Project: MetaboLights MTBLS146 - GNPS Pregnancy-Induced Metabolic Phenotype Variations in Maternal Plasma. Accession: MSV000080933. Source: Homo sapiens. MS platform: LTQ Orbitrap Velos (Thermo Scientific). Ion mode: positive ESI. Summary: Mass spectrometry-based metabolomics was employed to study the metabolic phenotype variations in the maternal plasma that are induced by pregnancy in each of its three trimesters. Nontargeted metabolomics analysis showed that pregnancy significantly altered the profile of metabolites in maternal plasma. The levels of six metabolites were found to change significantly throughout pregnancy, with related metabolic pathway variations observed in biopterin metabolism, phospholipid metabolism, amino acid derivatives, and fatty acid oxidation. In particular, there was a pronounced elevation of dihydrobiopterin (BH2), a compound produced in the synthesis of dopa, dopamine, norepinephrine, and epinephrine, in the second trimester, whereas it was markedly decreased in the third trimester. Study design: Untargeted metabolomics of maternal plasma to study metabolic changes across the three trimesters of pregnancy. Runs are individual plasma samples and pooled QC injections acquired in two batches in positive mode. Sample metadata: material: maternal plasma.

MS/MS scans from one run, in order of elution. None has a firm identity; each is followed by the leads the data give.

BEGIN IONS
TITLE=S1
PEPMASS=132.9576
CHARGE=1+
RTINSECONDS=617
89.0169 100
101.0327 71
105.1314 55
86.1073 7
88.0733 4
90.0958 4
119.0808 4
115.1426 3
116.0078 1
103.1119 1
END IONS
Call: Reads as inorganic or metal-containing ion. A better scan would help confirm this.

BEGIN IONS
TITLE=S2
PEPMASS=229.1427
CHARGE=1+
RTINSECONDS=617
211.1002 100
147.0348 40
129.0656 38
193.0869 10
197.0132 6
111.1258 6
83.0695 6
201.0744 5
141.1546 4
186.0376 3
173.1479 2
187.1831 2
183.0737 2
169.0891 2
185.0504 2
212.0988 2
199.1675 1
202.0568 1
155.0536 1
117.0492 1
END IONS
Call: Best ion formula, uncertain: C12H21O4+. A better scan would help confirm this. Much of the strong signal is not assigned to this ion.

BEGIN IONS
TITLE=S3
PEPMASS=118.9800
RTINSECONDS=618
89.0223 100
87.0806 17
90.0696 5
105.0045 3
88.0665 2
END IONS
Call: Reads as inorganic or metal-containing ion. A better scan would help confirm this.

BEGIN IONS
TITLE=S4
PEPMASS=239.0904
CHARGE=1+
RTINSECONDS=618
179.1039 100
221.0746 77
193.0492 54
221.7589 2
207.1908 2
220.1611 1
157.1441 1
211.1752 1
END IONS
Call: Composition C12H15O5+; not identified further. A better scan would help confirm this. Much of the strong signal is not assigned to this ion.

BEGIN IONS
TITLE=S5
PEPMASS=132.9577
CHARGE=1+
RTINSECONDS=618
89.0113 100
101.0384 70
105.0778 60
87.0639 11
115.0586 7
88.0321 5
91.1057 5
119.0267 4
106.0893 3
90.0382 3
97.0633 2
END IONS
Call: Reads as inorganic or metal-containing ion. A better scan would help confirm this.

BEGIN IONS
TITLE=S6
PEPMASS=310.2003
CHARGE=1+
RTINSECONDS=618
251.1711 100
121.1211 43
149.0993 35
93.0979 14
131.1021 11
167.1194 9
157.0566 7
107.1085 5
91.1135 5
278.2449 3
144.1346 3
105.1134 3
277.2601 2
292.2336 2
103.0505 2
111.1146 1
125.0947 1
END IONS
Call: Best ion formula, uncertain: C15H29NNaO4+. Another ion of the same compound would help confirm this. Much of the strong signal is not assigned to this ion.

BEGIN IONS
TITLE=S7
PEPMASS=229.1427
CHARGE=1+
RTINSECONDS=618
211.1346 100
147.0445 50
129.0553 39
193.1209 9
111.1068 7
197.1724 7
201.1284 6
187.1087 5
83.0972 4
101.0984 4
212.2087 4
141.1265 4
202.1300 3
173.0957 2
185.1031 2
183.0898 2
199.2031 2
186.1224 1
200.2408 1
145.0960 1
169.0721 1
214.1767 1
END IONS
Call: C12H21O4+; most likely C12H20O4 as [M+H]+. No structure assigned. A better scan would help confirm this.
Peaks:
m/z 129.0553 C6H9O3+ (loss of C6H12O)
m/z 193.1209 C12H17O2+ (loss of 2 H2O)
m/z 211.1346 C12H19O3+ (loss of H2O)

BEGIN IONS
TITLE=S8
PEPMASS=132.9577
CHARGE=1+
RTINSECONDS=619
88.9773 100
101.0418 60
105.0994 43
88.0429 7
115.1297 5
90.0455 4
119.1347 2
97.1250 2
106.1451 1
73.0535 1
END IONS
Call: Reads as inorganic or metal-containing ion. A better scan would help confirm this.

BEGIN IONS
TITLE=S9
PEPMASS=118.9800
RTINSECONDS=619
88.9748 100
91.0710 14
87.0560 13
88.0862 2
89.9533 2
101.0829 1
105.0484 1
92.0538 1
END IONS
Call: Reads as inorganic or metal-containing ion. A better scan would help confirm this.

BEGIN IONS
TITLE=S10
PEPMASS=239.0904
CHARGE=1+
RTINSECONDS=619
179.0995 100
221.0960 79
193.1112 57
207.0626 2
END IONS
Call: Best ion formula, uncertain: C12H15O5+. A better scan would help confirm this. Much of the strong signal is not assigned to this ion.

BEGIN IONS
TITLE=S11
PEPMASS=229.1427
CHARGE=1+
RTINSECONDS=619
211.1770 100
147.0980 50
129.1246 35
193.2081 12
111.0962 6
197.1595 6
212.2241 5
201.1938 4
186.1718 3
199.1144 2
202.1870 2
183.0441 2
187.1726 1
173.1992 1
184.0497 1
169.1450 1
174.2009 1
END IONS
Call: Best ion formula, uncertain: C12H21O4+. A better scan would help confirm this. Much of the strong signal is not assigned to this ion.

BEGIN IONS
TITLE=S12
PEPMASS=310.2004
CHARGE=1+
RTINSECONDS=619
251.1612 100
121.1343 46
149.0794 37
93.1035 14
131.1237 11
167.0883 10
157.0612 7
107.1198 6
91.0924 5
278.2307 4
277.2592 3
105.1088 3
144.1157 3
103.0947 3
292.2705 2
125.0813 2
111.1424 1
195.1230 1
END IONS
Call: Best ion formula, uncertain: C15H29NNaO4+. Another ion of the same compound would help confirm this.
Peaks:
m/z 149.0794 C6H13O4+ (loss of C9H16NNa)
m/z 251.1612 C13H24NaO3+ (loss of C2H5NO)

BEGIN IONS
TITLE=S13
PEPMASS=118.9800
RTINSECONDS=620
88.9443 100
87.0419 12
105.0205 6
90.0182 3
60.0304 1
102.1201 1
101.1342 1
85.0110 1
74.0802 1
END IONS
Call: Reads as inorganic or metal-containing ion. A better scan would help confirm this.

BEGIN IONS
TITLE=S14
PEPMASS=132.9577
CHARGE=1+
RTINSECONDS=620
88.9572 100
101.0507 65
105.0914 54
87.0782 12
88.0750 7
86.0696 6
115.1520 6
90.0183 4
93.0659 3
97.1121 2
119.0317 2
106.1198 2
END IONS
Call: Reads as inorganic or metal-containing ion. A better scan would help confirm this.

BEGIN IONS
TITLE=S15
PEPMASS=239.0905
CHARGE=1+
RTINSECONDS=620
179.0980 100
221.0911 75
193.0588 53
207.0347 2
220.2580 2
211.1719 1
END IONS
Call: Best ion formula, uncertain: C12H15O5+. A better scan would help confirm this. Much of the strong signal is not assigned to this ion.

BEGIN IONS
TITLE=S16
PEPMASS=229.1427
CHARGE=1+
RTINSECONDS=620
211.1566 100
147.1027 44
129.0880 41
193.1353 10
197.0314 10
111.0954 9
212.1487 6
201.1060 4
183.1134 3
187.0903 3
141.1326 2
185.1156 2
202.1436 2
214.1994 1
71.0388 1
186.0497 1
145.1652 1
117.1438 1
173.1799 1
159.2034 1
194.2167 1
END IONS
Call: Best ion formula, uncertain: C12H21O4+. A better scan would help confirm this. Much of the strong signal is not assigned to this ion.

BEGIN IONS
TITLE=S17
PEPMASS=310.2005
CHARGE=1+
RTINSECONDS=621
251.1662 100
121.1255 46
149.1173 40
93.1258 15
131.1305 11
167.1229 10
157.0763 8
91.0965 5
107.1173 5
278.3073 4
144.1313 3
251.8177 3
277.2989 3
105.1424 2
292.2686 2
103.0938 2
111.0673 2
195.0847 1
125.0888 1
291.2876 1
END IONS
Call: Best ion formula, uncertain: C15H29NNaO4+. Another ion of the same compound would help confirm this.
Peaks:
m/z 149.1173 C7H17O3+ (loss of C8H12NNaO)
m/z 251.1662 C15H23O3+ (loss of H6NNaO)

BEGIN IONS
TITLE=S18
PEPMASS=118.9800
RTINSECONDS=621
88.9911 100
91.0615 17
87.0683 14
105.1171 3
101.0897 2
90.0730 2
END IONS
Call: Reads as inorganic or metal-containing ion. A better scan would help confirm this.

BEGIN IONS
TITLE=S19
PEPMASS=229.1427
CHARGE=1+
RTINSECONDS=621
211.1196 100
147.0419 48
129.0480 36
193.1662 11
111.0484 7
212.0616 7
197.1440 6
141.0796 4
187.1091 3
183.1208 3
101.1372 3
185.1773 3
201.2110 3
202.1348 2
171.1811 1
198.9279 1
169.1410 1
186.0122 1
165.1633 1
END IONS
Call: Best ion formula, uncertain: C12H21O4+. A better scan would help confirm this. Much of the strong signal is not assigned to this ion.
